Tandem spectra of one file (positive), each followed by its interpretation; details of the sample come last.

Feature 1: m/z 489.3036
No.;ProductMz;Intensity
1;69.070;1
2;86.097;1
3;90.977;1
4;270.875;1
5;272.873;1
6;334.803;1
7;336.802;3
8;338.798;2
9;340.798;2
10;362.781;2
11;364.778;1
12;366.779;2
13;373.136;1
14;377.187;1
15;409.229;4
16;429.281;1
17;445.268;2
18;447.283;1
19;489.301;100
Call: Fragments with one fitting formula: 86.097 C5H12N+, 69.070 C5H9+. It comes off at 42.4 min.

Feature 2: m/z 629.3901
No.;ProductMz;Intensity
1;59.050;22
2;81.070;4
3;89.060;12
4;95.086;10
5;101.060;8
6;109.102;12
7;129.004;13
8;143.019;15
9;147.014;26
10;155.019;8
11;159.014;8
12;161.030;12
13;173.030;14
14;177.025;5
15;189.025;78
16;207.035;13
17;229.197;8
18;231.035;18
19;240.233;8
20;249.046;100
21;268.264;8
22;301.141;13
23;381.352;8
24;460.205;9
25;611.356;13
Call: Fragments with one fitting formula: 109.102 C8H13+, 101.060 C5H9O2+, 95.086 C7H11+, 89.060 C4H9O2+. It comes off at 42.4 min.

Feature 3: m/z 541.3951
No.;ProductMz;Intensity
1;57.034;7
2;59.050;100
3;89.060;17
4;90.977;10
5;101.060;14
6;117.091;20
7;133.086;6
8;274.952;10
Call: [M+H]+ of C27H56O10; best candidate, uncertain: PPG (9), CC(O)COC(C)COC(C)COC(C)COC(C)COC(C)COC(C)COC(C)COC(C)CO. Confidence 0.62. It comes off at 42.4 min.
Fragment ions: 57.034: C3H5O+ | 59.050: C3H7O+ | 89.060: C4H9O2+ | 101.060: C5H9O2+ | 117.091: C6H13O2+ | 133.086: C6H13O3+
Ranked candidates for C27H56O10 [M+H]+: 0.62 PPG (9), CC(O)COC(C)COC(C)COC(C)COC(C)COC(C)COC(C)COC(C)COC(C)CO | 0.38 none of these

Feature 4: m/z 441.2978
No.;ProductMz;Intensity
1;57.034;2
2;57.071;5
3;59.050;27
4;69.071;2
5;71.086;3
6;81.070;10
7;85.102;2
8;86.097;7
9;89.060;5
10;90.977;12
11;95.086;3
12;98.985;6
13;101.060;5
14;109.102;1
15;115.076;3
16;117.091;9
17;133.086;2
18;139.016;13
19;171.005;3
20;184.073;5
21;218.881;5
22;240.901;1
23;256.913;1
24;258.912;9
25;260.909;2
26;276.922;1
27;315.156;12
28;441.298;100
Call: Fragments with one fitting formula: 133.086 C6H13O3+, 117.091 C6H13O2+, 115.076 C6H11O2+, 101.060 C5H9O2+, 95.086 C7H11+, 89.060 C4H9O2+, 86.097 C5H12N+, 85.102 C6H13+, 81.070 C6H9+, 71.086 C5H11+, 69.071 C5H9+, 57.034 C3H5O+. It comes off at 42.4 min.

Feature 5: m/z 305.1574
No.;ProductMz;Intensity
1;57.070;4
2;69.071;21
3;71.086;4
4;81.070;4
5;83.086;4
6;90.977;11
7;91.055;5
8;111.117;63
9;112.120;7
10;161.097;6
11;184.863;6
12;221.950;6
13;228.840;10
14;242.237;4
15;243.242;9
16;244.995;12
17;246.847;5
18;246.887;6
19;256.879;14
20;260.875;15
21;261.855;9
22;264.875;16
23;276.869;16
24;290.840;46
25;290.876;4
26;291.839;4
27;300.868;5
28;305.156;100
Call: Fragments with one fitting formula: 111.117 C8H15+, 91.055 C7H7+, 83.086 C6H11+, 81.070 C6H9+, 71.086 C5H11+, 69.071 C5H9+, 57.070 C4H9+. It comes off at 42.4 min.

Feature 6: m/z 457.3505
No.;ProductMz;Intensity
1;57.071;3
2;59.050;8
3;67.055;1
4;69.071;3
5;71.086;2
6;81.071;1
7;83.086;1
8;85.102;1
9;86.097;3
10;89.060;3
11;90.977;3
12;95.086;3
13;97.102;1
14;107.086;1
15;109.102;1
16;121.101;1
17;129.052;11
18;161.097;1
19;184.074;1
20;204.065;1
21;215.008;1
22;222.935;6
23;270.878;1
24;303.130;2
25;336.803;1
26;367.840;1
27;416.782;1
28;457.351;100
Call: Fragments with one fitting formula: 121.101 C9H13+, 109.102 C8H13+, 107.086 C8H11+, 97.102 C7H13+, 95.086 C7H11+, 89.060 C4H9O2+, 86.097 C5H12N+, 85.102 C6H13+, 83.086 C6H11+, 71.086 C5H11+, 69.071 C5H9+, 67.055 C5H7+. It comes off at 42.4 min.

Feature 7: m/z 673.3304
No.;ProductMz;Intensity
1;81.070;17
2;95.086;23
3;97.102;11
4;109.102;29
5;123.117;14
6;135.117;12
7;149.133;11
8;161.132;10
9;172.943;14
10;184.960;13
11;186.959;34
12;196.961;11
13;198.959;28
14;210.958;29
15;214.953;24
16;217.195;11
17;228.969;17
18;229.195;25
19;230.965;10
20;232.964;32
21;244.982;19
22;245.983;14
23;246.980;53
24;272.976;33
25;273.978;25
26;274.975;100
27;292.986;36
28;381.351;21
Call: Fragments with one fitting formula: 161.132 C12H17+, 149.133 C11H17+, 135.117 C10H15+, 123.117 C9H15+, 109.102 C8H13+, 97.102 C7H13+, 95.086 C7H11+, 81.070 C6H9+. It comes off at 42.4 min.

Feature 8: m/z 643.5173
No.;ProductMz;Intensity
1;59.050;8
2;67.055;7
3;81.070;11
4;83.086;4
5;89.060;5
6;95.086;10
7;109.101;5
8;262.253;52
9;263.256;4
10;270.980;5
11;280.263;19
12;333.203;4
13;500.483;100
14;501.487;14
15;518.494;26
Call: [M+H]+ of C36H71N2O5P; a weak lead is CCCCCCCCCC=CCCC=CC(O)C(COP(=O)(O)CCN)NC(=O)CCCCCCCCCCCCCCC or something close to it. Class: Sphingolipids. Confidence 0.52. It comes off at 42.4 min.
Fragment ions: 59.050: C3H7O+ | 67.055: C5H7+ | 81.070: C6H9+ | 83.086: C6H11+ | 95.086: C7H11+ | 109.101: C8H13+ | 262.253: C18H32N+ | 280.263: C18H34NO+ | 500.483: C34H62NO+ loss of C2H10NO4P | 518.494: C34H64NO2+ loss of C2H8NO3P
Ranked candidates for C36H71N2O5P [M+H]+: 0.38 CCCCCCCCCC=CCCC=CC(O)C(COP(=O)(O)CCN)NC(=O)CCCCCCCCCCCCCCC | 0.62 none of these

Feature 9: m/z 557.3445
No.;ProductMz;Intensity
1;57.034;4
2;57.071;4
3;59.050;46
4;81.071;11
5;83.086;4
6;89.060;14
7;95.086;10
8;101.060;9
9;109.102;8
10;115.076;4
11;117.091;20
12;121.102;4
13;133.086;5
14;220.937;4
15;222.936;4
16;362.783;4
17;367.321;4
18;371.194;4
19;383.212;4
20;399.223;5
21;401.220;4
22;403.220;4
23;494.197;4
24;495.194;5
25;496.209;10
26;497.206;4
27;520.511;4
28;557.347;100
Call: Fragments with one fitting formula: 133.086 C6H13O3+, 121.102 C9H13+, 117.091 C6H13O2+, 115.076 C6H11O2+, 109.102 C8H13+, 101.060 C5H9O2+, 95.086 C7H11+, 89.060 C4H9O2+, 83.086 C6H11+, 81.071 C6H9+. It comes off at 42.5 min.

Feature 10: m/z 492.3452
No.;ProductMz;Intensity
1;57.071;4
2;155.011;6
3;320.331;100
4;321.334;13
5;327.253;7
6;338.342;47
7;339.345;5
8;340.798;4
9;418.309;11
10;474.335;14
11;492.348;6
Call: Likely the lipid LPE O-20:2 (C25H50NO6P, [M+H]+). Confidence 0.85. It comes off at 42.5 min.
Fragment ions: 57.071: C4H9+ | 155.011: C3H8O5P+ | 320.331: C22H42N+ loss of C3H9O6P | 338.342: C22H44NO+ loss of C3H7O5P | 418.309: C22H45NO4P+ loss of C3H6O2 | 474.335: C25H49NO5P+ loss of H2O | 492.348: C25H51NO6P+ precursor

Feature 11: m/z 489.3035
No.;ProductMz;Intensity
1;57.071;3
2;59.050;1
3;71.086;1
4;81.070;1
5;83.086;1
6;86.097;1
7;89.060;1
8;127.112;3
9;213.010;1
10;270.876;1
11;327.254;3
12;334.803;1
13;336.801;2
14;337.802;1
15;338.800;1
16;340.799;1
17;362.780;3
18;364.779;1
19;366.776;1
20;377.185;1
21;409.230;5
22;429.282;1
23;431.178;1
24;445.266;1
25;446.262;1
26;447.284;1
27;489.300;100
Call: Fragments with one fitting formula: 127.112 C8H15O+, 89.060 C4H9O2+, 86.097 C5H12N+, 83.086 C6H11+, 81.070 C6H9+, 71.086 C5H11+, 59.050 C3H7O+. It comes off at 42.5 min.

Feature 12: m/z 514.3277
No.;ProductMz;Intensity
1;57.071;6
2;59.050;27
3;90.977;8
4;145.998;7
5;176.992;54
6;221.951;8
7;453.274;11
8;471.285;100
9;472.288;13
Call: Likely the lipid LPE O-20:2 (C25H50NO6P, [M+Na]+). Confidence 0.70. It comes off at 42.5 min.
Fragment ions: 57.071: C4H9+ | 59.050: C3H7O+ | 145.998: C2H6NNaO3P+ | 176.992: C3H7NaO5P+ | 453.274: C23H43NaO5P+ loss of C2H7NO | 471.285: C23H45NaO6P+ loss of C2H5N

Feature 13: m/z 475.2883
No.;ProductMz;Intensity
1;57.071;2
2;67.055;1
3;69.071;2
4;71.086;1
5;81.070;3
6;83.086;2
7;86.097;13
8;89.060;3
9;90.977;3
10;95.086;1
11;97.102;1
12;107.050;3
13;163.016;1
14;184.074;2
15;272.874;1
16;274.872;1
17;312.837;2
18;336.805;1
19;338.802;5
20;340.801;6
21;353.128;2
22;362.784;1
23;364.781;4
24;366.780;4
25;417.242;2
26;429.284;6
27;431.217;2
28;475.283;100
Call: Mass differences fit CH2O2 to 429.284. Fragments with one fitting formula: 107.050 C7H7O+, 97.102 C7H13+, 95.086 C7H11+, 89.060 C4H9O2+, 86.097 C5H12N+, 83.086 C6H11+, 81.070 C6H9+, 71.086 C5H11+, 69.071 C5H9+, 67.055 C5H7+. It comes off at 42.5 min.

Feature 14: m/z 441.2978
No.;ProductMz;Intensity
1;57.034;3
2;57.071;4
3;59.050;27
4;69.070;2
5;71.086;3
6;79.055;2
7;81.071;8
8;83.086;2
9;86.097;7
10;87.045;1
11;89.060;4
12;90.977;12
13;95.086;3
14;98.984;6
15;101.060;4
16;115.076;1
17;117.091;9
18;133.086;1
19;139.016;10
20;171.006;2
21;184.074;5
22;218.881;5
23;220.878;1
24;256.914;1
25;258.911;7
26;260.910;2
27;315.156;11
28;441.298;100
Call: Fragments with one fitting formula: 117.091 C6H13O2+, 101.060 C5H9O2+, 95.086 C7H11+, 89.060 C4H9O2+, 87.045 C4H7O2+, 86.097 C5H12N+, 83.086 C6H11+, 81.071 C6H9+, 79.055 C6H7+, 71.086 C5H11+, 69.070 C5H9+, 57.034 C3H5O+. It comes off at 42.5 min.

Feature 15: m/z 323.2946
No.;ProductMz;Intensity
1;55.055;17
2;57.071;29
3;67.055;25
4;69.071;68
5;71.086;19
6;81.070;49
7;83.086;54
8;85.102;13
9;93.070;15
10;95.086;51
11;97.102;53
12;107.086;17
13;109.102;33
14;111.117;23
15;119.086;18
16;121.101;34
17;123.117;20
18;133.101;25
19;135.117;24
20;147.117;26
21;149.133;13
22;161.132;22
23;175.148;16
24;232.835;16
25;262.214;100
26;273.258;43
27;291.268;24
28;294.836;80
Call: Ion formula C21H39O2+; adduct and structure open. Class: Fatty Acyls. Confidence 0.98. It comes off at 42.5 min.
Fragment ions: 55.055: C4H7+ | 57.071: C4H9+ | 67.055: C5H7+ | 69.071: C5H9+ | 71.086: C5H11+ | 81.070: C6H9+ | 83.086: C6H11+ | 85.102: C6H13+ | 93.070: C7H9+ | 95.086: C7H11+ | 97.102: C7H13+ | 107.086: C8H11+ | 109.102: C8H13+ | 111.117: C8H15+ | 119.086: C9H11+ | 121.101: C9H13+ | 123.117: C9H15+ | 133.101: C10H13+ loss of C11H26O2 | 135.117: C10H15+ loss of C11H24O2 | 147.117: C11H15+ loss of C10H24O2 | 149.133: C11H17+ loss of C10H22O2 | 161.132: C12H17+ loss of C9H22O2 | 175.148: C13H19+ loss of C8H20O2 | 273.258: C20H33+ loss of CH6O2 | 291.268: C20H35O+ loss of CH4O

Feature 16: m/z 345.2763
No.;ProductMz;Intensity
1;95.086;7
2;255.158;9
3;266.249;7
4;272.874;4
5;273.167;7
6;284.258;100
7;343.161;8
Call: Ion formula C21H38NaO2+; adduct and structure open. Another ion of the same compound would help confirm this. It comes off at 42.5 min.

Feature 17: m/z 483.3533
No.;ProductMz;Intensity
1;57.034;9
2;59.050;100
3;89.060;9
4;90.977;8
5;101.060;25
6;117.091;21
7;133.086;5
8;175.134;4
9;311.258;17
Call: [M+H]+ of C24H50O9; probably PPG (8), CC(O)COC(C)COC(C)COC(C)COC(C)COC(C)COC(C)COC(C)CO or a near isomer. Confidence 0.81. It comes off at 42.5 min.
Fragment ions: 57.034: C3H5O+ | 59.050: C3H7O+ | 89.060: C4H9O2+ | 101.060: C5H9O2+ | 117.091: C6H13O2+ | 133.086: C6H13O3+ | 175.134: C9H19O3+
Ranked candidates for C24H50O9 [M+H]+: 0.23 PPG (8), CC(O)COC(C)COC(C)COC(C)COC(C)COC(C)COC(C)COC(C)CO | 0.13 CC(O)COC(C)COC(C)COC(C)COCC(C)OCC(C)OCC(C)OCC(C)O | 0.64 none of these

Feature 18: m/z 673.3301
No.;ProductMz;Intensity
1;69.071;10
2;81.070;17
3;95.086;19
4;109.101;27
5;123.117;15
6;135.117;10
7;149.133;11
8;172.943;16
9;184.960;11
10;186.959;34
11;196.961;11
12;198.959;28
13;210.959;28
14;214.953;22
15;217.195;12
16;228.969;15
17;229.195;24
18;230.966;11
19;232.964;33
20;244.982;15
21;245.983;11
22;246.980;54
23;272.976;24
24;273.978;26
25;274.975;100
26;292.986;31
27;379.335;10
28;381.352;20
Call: Fragments with one fitting formula: 149.133 C11H17+, 123.117 C9H15+, 109.101 C8H13+, 95.086 C7H11+, 81.070 C6H9+, 69.071 C5H9+. It comes off at 42.5 min.

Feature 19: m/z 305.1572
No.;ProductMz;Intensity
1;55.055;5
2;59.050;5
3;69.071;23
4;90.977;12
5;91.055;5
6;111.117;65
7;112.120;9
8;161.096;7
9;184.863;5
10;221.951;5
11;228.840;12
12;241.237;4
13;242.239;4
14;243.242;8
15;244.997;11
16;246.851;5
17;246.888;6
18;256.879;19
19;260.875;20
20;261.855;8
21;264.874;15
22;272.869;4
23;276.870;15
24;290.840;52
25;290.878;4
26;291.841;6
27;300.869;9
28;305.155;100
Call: Fragments with one fitting formula: 111.117 C8H15+, 91.055 C7H7+, 69.071 C5H9+, 59.050 C3H7O+. It comes off at 42.5 min.

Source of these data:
Source: Bathymodiolus azoricus
Instrument: Q Exactive
Preparation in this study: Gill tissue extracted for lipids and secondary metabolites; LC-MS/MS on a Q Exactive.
Sample metadata: material: gill tissue
Title: Bathymodiolus comp
